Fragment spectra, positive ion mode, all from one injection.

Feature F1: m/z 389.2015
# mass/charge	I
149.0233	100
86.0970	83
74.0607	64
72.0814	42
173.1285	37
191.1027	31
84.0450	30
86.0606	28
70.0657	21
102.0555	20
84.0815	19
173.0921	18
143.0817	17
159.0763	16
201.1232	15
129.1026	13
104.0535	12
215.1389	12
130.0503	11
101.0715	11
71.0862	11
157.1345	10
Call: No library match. No confident formula. Small ions: 173.1285 C8H17N2O2+, 173.0921 C7H13N2O3+, 159.0763 C6H11N2O3+, 143.0817 C6H11N2O2+, 130.0503 C5H8NO3+, 129.1026 C6H13N2O+, 102.0555 C4H8NO2+, 101.0715 C4H9N2O+, 86.0970 C5H12N+, 86.0606 C4H8NO+, 84.0450 C4H6NO+, 72.0814 C4H10N+, 70.0657 C4H8N+. Possible markers: 86.0970 (leucine or isoleucine immonium), 84.0450 (glutamate or glutamine fragment), 70.0657 (proline immonium). Elutes at 188 s.

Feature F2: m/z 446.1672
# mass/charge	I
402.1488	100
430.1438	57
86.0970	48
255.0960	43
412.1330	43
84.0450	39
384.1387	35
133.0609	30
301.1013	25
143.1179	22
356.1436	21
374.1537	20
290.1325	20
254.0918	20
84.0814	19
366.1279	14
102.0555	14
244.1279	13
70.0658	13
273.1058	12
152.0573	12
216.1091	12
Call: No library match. No confident formula. Small ions: 143.1179 C7H15N2O+, 102.0555 C4H8NO2+, 86.0970 C5H12N+, 84.0814 C5H10N+, 84.0450 C4H6NO+. Possible markers: 86.0970 (leucine or isoleucine immonium), 84.0814 (lysine or pipecolate immonium), 84.0450 (glutamate or glutamine fragment). Elutes at 191 s.

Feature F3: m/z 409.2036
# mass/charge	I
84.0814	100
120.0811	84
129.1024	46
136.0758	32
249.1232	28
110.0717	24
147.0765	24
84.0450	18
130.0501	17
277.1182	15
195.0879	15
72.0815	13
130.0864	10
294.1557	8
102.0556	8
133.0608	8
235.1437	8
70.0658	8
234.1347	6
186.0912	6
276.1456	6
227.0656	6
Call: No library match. Candidate ion formulas, none certain: C14H29N6O8+ 0.11. Small ions: 147.0765 C5H11N2O3+, 136.0758 C8H10NO+, 130.0864 C6H12NO2+, 130.0501 C5H8NO3+, 129.1024 C6H13N2O+, 120.0811 C8H10N+, 110.0717 C5H8N3+, 102.0556 C4H8NO2+, 84.0814 C5H10N+, 84.0450 C4H6NO+. Possible markers: 136.0758 (tyrosine immonium), 120.0811 (phenylalanine immonium), 110.0717 (histidine immonium). Elutes at 192 s.

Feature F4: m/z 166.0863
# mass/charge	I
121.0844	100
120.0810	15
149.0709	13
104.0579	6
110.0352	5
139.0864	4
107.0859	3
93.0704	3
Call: C9H12NO2+; most likely C9H11NO2 as [M+H]+. No structure assigned. Much of the strong signal is not assigned to this ion. Elutes at 192 s.

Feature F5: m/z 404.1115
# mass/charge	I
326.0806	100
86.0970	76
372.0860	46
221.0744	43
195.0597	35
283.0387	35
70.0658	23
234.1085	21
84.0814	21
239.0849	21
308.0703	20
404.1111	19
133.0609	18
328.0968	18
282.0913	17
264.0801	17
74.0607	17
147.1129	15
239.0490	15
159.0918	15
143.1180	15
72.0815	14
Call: C15H22N3O8S+; most likely C15H21N3O8S as [M+H]+. No structure assigned. A better scan would help confirm this. (p = 0.79). Elutes at 193 s.
Candidates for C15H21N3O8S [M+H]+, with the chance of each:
- 0.32 COC1(NC(=O)CCCC(N)C(=O)O)C(=O)N2C(C(=O)O)=C(CO)CSC21
- 0.68 none of these
Annotated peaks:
- m/z 70.0658 C4H8N+
- m/z 72.0815 C4H10N+
- m/z 74.0607 C3H8NO+
- m/z 84.0814 C5H10N+
- m/z 86.0970 C5H12N+
- m/z 133.0609 C4H9N2O3+
- m/z 143.1180 C7H15N2O+
- m/z 147.1129 C6H15N2O2+
- m/z 159.0918 C10H11N2+
- m/z 195.0597 C9H11N2OS+
- m/z 221.0744 C11H13N2OS+
- m/z 234.1085 C8H16N3O5+
- m/z 239.0490 C10H11N2O3S+
- m/z 239.0849 C11H15N2O2S+
- m/z 264.0801 C12H14N3O2S+
- m/z 282.0913 C12H16N3O3S+
- m/z 283.0387 C11H11N2O5S+
- m/z 308.0703 C13H14N3O4S+
- m/z 326.0806 C13H16N3O5S+
- m/z 328.0968 C13H18N3O5S+
- m/z 372.0860 C14H18N3O7S+
- m/z 404.1111 C15H22N3O8S+ precursor

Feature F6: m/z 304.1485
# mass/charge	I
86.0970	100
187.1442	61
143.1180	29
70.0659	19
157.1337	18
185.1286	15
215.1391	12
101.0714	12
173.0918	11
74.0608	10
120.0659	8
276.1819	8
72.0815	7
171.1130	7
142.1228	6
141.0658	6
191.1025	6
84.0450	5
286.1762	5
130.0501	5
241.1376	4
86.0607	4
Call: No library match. No confident formula. Small ions: 173.0918 C7H13N2O3+, 157.1337 C8H17N2O+, 143.1180 C7H15N2O+, 142.1228 C8H16NO+, 141.0658 C6H9N2O2+, 120.0659 C4H10NO3+, 101.0714 C4H9N2O+, 86.0970 C5H12N+, 84.0450 C4H6NO+. Possible markers: 86.0970 (leucine or isoleucine immonium). Elutes at 196 s.

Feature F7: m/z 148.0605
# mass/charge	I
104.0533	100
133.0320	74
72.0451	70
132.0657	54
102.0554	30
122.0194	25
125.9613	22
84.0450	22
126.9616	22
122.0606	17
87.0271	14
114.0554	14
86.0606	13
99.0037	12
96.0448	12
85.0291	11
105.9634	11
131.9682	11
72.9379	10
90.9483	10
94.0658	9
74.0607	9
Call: Best ion formula, uncertain: C5H10NO4+. Much of the strong signal is not assigned to this ion. Elutes at 196 s.

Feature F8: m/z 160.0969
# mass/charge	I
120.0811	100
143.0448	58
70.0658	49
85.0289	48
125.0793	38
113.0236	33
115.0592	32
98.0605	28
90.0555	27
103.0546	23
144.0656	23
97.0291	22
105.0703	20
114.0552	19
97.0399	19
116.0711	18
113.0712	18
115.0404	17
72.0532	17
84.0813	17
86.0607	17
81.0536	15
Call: C7H14NO3+; most likely C7H13NO3 as [M+H]+. No structure assigned. Much of the strong signal is not assigned to this ion. Elutes at 197 s.

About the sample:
Organism: Streptomyces clavuligerus
Strain: ATCC 27064
Dataset: Streptomyces clavuligerus Lab
MassIVE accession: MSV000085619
